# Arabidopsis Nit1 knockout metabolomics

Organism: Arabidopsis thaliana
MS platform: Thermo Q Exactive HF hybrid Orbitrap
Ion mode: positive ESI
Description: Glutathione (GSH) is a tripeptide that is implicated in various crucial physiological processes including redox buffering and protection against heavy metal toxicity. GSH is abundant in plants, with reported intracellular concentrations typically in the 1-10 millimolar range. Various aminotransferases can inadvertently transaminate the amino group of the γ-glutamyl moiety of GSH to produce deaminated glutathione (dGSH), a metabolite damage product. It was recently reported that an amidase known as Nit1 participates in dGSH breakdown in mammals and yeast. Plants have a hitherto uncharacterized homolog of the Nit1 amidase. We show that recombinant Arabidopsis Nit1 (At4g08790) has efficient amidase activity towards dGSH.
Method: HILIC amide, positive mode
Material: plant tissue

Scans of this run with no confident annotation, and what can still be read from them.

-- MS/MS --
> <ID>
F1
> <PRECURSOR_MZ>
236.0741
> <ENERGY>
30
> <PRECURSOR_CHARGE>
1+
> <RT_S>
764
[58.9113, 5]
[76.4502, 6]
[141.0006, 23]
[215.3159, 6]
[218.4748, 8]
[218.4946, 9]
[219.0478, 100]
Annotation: Composition C12H14NO2S+; not identified further. (p = 0.92).
Fragment ions: 141.0006 C6H5O2S+ loss of C6H9N; 219.0478 C12H11O2S+ loss of NH3

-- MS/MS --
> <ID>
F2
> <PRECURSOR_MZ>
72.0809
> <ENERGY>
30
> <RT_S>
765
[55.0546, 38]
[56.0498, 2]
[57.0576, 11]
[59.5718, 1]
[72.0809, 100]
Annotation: Ion formula probably C4H10N+. May be an in-source fragment. (p = 0.87).
Fragment ions: 55.0546 C4H7+ loss of NH3; 56.0498 C3H6N+ loss of CH4; 72.0809 C4H10N+ (precursor)

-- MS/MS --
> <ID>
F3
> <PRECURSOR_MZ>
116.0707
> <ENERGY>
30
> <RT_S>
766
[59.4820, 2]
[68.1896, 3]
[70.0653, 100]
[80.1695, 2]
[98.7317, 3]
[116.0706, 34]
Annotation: C5H10NO2+; most likely C5H9NO2 as [M+H]+. No structure assigned. Class: Carboxylic acids and derivatives. This scan alone may not settle the call. (p = 0.73).
Ranked candidates for C5H9NO2 [M+H]+: Proline, O=C(O)C1CCCN1 0.32; something else 0.68
Fragment ions: 70.0653 C4H8N+ loss of CH2O2; 116.0706 C5H10NO2+ (precursor)

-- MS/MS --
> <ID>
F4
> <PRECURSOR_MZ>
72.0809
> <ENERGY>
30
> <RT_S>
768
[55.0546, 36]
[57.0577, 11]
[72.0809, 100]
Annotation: Composition C4H10N+; not identified further. May be an in-source fragment. (p = 1.00).
Fragment ions: 55.0546 C4H7+ loss of NH3; 72.0809 C4H10N+ (precursor)

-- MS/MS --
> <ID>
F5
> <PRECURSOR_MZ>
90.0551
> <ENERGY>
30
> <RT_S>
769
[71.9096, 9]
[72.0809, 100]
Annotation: Composition C3H8NO2+; not identified further. This scan alone may not settle the call. Much of the strong signal is not assigned to this ion.

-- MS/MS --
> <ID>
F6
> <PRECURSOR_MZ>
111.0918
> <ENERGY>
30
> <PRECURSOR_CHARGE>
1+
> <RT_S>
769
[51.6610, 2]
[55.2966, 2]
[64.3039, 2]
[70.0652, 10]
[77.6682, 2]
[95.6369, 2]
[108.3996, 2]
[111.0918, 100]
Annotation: Composition C6H11N2+; not identified further. This scan alone may not settle the call.

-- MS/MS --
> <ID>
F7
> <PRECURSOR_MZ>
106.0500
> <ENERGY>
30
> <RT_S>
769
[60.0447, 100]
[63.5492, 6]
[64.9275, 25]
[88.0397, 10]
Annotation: [M+H]+ of C3H7NO3; best candidate, uncertain: SERINE, NC(CO)C(=O)O. Class: Carboxylic acids and derivatives. (p = 0.62).
Ranked candidates for C3H7NO3 [M+H]+: SERINE, NC(CO)C(=O)O 0.62; something else 0.38
Fragment ions: 60.0447 C2H6NO+ loss of CH2O2; 88.0397 C3H6NO2+ loss of H2O

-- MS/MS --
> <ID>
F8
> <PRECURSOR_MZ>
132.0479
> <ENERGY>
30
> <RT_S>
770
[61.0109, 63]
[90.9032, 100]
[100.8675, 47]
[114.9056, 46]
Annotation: Ion formula probably C5H10NOS+. Much of the strong signal is not assigned to this ion.

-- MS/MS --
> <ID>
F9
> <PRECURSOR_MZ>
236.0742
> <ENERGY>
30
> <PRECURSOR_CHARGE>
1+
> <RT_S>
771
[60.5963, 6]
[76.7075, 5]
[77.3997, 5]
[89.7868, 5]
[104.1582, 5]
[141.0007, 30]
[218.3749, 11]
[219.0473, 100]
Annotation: Best structure, with high confidence: Diphenylsulfone, O=S(=O)(c1ccccc1)c1ccccc1 (C12H10O2S, [M+NH4]+). Class: Benzene and substituted derivatives. (p = 0.95).
Ranked candidates for C12H10O2S [M+NH4]+: Diphenylsulfone, O=S(=O)(c1ccccc1)c1ccccc1 0.95; something else 0.05
Fragment ions: 141.0007 C6H5O2S+ (piece *S(=O)(=O)c1ccccc1); 219.0473 C12H11O2S+ loss of NH3

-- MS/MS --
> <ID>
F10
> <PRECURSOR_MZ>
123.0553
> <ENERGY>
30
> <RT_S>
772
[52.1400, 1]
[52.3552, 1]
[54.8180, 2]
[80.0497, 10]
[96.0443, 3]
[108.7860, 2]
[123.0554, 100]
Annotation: Best structure, with high confidence: Nicotinamide, NC(=O)c1cccnc1 (C6H6N2O, [M+H]+). Class: Pyridines and derivatives. (p = 0.93).
Ranked candidates for C6H6N2O [M+H]+: Nicotinamide, NC(=O)c1cccnc1 0.93; Isonicotinamide, NC(=O)c1ccncc1 0.04; something else 0.03
Fragment ions: 80.0497 C5H6N+ loss of HNCO; 96.0443 C5H6NO+ loss of HCN; 123.0554 C6H7N2O+ (precursor)

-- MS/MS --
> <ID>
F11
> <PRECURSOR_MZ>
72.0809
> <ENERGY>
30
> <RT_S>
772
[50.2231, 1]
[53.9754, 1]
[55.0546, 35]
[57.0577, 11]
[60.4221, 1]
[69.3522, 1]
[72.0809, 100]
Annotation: Composition C4H10N+; not identified further. May be an in-source fragment. (p = 1.00).
Fragment ions: 55.0546 C4H7+ loss of NH3; 72.0809 C4H10N+ (precursor)

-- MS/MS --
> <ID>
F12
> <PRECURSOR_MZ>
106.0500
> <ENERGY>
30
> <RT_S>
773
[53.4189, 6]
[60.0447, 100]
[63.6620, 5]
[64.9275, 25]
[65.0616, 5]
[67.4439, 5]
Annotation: C3H8NO3+; most likely C3H7NO3 as [M+H]+. No structure assigned. Class: Carboxylic acids and derivatives. (p = 0.91).
Ranked candidates for C3H7NO3 [M+H]+: SERINE, NC(CO)C(=O)O 0.30; something else 0.70
Fragment ions: 60.0447 C2H6NO+ loss of CH2O2

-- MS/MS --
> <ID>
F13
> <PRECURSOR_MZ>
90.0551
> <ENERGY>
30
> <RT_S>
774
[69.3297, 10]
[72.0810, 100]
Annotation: Composition C3H8NO2+; not identified further. This scan alone may not settle the call. Much of the strong signal is not assigned to this ion.

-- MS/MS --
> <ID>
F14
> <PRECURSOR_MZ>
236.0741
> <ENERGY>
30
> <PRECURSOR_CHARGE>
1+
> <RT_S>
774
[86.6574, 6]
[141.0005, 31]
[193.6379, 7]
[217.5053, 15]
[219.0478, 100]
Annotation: Best structure, with high confidence: Diphenylsulfone, O=S(=O)(c1ccccc1)c1ccccc1 (C12H10O2S, [M+NH4]+). Class: Benzene and substituted derivatives. (p = 0.95).
Ranked candidates for C12H10O2S [M+NH4]+: Diphenylsulfone, O=S(=O)(c1ccccc1)c1ccccc1 0.95; something else 0.05
Fragment ions: 141.0005 C6H5O2S+ (piece *S(=O)(=O)c1ccccc1); 219.0478 C12H11O2S+ loss of NH3

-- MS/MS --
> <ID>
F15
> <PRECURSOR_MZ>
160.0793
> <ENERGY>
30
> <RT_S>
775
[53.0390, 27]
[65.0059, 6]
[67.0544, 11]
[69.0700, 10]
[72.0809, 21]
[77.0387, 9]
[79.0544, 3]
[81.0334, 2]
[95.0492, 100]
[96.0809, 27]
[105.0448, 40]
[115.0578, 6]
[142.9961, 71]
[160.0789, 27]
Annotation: [M+H]+ of C7H13NOS; best candidate, uncertain: 6-methylsulfinylhexanenitrile, C[S+]([O-])CCCCCC#N. (p = 0.51).
Ranked candidates for C7H13NOS [M+H]+: 6-methylsulfinylhexanenitrile, C[S+]([O-])CCCCCC#N 0.51; 6-(methylthio)hexanenitrile oxide, CSCCCCCC#[N+][O-] 0.07; something else 0.42
Fragment ions: 53.0390 C4H5+ loss of C3H9NOS; 65.0059 CH5OS+ loss of C6H9N; 67.0544 C5H7+ loss of C2H7NOS; 69.0700 C5H9+ loss of C2H5NOS; 72.0809 C4H10N+ loss of C3H4OS; 77.0387 C6H5+ loss of CH9NOS; 95.0492 C6H7O+ loss of CH7NS; 96.0809 C6H10N+ loss of CH4OS; 115.0578 C6H11S+ loss of CH3NO; 160.0789 C7H14NOS+ (precursor)

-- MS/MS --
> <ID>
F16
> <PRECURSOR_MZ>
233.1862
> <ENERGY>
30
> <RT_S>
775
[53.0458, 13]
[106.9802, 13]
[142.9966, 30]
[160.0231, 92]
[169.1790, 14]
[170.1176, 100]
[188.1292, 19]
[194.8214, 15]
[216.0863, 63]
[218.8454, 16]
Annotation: Ion formula probably C11H25N2O3+. Much of the strong signal is not assigned to this ion. The spectrum may be mixed.
